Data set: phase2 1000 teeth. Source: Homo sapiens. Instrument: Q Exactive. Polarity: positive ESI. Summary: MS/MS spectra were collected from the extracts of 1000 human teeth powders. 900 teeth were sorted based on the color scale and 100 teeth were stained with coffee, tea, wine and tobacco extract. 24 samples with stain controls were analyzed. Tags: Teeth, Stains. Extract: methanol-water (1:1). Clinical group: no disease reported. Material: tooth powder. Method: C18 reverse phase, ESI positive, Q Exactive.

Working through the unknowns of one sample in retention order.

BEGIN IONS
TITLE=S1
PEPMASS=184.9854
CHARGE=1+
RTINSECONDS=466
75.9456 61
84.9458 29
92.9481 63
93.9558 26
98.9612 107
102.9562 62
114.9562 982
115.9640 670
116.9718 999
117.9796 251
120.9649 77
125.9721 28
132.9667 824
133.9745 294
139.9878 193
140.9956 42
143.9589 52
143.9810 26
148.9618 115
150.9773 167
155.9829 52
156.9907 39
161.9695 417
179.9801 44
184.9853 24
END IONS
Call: Reads as inorganic or metal-containing ion. Estimated probability 0.80.

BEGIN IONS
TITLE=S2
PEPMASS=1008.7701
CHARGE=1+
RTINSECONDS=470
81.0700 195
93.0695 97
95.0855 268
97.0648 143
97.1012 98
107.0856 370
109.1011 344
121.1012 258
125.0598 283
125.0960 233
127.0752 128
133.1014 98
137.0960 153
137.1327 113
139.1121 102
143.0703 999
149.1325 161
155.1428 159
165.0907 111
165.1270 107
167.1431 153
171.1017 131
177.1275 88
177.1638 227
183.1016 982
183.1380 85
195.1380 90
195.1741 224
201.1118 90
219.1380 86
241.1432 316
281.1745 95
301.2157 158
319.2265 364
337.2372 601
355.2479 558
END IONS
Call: Fragments with one fitting formula: 171.1017 C9H15O3+, 167.1431 C11H19O+, 155.1428 C10H19O+, 149.1325 C11H17+, 143.0703 C7H11O3+, 139.1121 C9H15O+, 137.1327 C10H17+, 137.0960 C9H13O+, 133.1014 C10H13+, 127.0752 C7H11O2+, 125.0960 C8H13O+, 125.0598 C7H9O2+, 121.1012 C9H13+, 109.1011 C8H13+, 107.0856 C8H11+, 97.1012 C7H13+, 97.0648 C6H9O+, 95.0855 C7H11+, 93.0695 C7H9+, 81.0700 C6H9+.

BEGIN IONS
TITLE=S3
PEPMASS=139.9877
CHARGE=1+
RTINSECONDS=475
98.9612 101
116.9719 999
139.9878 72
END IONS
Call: Reads as inorganic or metal-containing ion. Estimated probability 0.80.

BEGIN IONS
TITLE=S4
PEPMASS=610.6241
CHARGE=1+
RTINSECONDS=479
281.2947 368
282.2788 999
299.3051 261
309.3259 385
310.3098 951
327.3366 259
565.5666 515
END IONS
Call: Formula candidates: C38H80N3O2+ 0.84. Top candidate: [M+H]+ of C38H79N3O2. If C38H80N3O2+: main product ions: 565.5666 C36H73N2O2+, 327.3366 C20H43N2O+, 310.3098 C20H40NO+, 309.3259 C20H41N2+, 299.3051 C18H39N2O+, 282.2788 C18H36NO+, 281.2947 C18H37N2+. Losses from the precursor: C2H7N to 565.5666.

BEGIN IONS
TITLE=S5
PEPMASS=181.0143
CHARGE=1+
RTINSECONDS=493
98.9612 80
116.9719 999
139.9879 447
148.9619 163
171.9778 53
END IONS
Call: Reads as inorganic or metal-containing ion. Estimated probability 0.80.

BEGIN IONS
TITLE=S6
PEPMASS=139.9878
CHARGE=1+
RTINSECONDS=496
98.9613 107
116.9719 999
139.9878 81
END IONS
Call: Reads as inorganic or metal-containing ion. A better scan would help confirm this. Estimated probability 0.78.

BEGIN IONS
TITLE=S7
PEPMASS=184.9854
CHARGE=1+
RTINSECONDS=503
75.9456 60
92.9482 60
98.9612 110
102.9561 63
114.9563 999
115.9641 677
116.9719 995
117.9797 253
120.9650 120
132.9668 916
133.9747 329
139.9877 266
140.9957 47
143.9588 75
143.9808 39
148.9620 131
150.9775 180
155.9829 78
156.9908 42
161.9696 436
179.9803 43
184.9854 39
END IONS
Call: Reads as inorganic or metal-containing ion. Estimated probability 0.80.

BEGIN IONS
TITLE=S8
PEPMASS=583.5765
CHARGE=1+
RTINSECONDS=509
82.0652 23
252.2687 99 C17H34N+
264.2685 999 C18H34N+
282.2785 107 C18H36NO+
502.4975 31
520.5087 127 C34H66NO2+ loss of C2H9NO
END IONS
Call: Tentatively the lipid Cer 36:1;O2 (C36H71NO3, [M+NH4]+). Estimated probability 0.62.

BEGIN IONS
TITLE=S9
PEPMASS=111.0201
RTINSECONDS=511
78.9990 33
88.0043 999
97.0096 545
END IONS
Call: Best ion formula, uncertain: C2H8O3P+. A better scan would help confirm this. Much of the strong signal is not assigned to this ion.

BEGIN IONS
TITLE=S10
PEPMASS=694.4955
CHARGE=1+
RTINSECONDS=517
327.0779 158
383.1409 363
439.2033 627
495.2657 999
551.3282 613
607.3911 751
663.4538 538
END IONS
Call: Formula candidates: C43H69NO4P+ 0.16. Losses from the precursor: CH5N to 663.4538.

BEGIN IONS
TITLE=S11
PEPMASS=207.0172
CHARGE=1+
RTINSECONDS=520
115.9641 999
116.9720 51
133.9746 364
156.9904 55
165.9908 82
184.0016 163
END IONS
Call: Reads as inorganic or metal-containing ion. A better scan would help confirm this. Estimated probability 0.78.

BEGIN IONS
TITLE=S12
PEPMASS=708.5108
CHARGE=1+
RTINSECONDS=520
327.0776 148 C19H16ClO3+
383.1405 353 C23H24ClO3+
439.2031 593 C27H32ClO3+
495.2655 999 C31H40ClO3+
551.3279 613 C35H48ClO3+ loss of C10H23N
607.3907 781 C39H56ClO3+ loss of C6H15N
663.4534 536 C43H64ClO3+ loss of C2H7N
END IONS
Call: Best ion formula, uncertain: C45H71ClNO3+. A better scan would help confirm this. Estimated probability 0.74.

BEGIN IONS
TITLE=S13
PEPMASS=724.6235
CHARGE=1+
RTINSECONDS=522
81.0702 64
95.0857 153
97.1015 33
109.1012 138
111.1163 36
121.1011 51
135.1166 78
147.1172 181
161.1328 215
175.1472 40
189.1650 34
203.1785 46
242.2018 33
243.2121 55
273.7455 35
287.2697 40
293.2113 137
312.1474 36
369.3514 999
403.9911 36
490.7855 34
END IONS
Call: Fragments with one fitting formula: 161.1328 C12H17+, 147.1172 C11H15+, 135.1166 C10H15+, 121.1011 C9H13+, 109.1012 C8H13+, 95.0857 C7H11+, 81.0702 C6H9+.

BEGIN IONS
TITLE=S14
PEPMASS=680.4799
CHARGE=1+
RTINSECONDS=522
147.1169 73 C11H15+
161.1321 22
293.2099 28
294.2166 25
299.7465 21
327.0793 120
369.3528 60 C27H45+
370.3554 32
383.1403 255 C22H24O4P+
439.2037 500 C26H32O4P+
495.2659 999 C30H40O4P+ loss of C12H27N
503.6924 26
551.3290 452 C34H48O4P+ loss of C8H19N
607.3913 527 C38H56O4P+ loss of C4H11N
663.4534 358 C42H64O4P+ loss of NH3
END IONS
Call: Likely Tris(2,4-di-tert-butylphenyl)phosphate, CC(C)(C)c1ccc(OP(=O)(Oc2ccc(C(C)(C)C)cc2C(C)(C)C)Oc2ccc(C(C)(C)C)cc2C(C)(C)C)c(C(C)(C)C)c1 (C42H63O4P, [M+NH4]+). Class: Organic phosphoric acids and derivatives. Estimated probability 0.83.
Structure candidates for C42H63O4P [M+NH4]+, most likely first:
  0.83 Tris(2,4-di-tert-butylphenyl)phosphate, CC(C)(C)c1ccc(OP(=O)(Oc2ccc(C(C)(C)C)cc2C(C)(C)C)Oc2ccc(C(C)(C)C)cc2C(C)(C)C)c(C(C)(C)C)c1
  0.17 something else

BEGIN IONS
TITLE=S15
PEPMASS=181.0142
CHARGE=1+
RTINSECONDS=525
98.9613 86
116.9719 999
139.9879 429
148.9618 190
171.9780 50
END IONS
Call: Reads as inorganic or metal-containing ion. Estimated probability 0.80.

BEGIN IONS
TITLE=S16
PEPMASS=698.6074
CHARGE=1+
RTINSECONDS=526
81.0700 144 C6H9+
83.0856 77 C6H11+
93.0700 44 C7H9+
95.0855 189 C7H11+
97.1010 65 C7H13+
105.0698 44 C8H9+
107.0854 82 C8H11+
109.1012 163 C8H13+
111.1168 44 C8H15+
119.0856 56 C9H11+
121.1011 91 C9H13+
123.1168 86 C9H15+
133.1009 80 C10H13+
135.1167 218 C10H15+
147.1167 297 C11H15+
149.1324 130 C11H17+
159.1171 35
161.1325 288 C12H17+
163.1480 36
175.1481 106 C13H19+
179.1790 49 C13H23+
189.1640 61 C14H21+
201.1635 42 C15H21+
203.1793 80 C15H23+
205.1957 35
215.1790 73 C16H23+
219.2104 38
229.1947 61 C17H25+
233.2265 54 C17H29+
243.2109 91 C18H27+
247.2413 46 C18H31+
257.2273 48 C19H29+
259.2422 68 C19H31+
273.2576 39
287.2737 45 C21H35+
369.3516 999 C27H45+
END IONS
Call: Likely formula C45H76O4 ([M+NH4]+, ion C45H80NO4+). Estimated probability 0.81.
